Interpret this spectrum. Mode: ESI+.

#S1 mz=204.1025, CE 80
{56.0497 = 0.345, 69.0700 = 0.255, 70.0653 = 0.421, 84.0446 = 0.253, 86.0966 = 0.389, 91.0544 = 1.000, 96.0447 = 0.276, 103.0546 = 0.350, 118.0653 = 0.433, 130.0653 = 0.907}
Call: Likely formula C12H13NO2 ([M+H]+, ion C12H14NO2+). (p = 0.73).
Peak assignments: 56.0497: C3H6N+; 69.0700: C5H9+; 70.0653: C4H8N+; 84.0446: C4H6NO+; 91.0544: C7H7+; 96.0447: C5H6NO+; 103.0546: C8H7+; 118.0653: C8H8N+ (C4H6O2 lost); 130.0653: C9H8N+ (C3H6O2 lost)

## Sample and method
Species: Bacteroides uniformis
Mass spectrometer: Thermo Orbitrap Exploris 480
Medium: tryptic soy broth
Strain: strain D5
Material: culture supernatant
This injection: sample source: Human gut bacteria; condition: MECFS; chromatography: Reversed phase; CORTECS UPLC T3 (50 x 2.1mm, 1.6um)
Title: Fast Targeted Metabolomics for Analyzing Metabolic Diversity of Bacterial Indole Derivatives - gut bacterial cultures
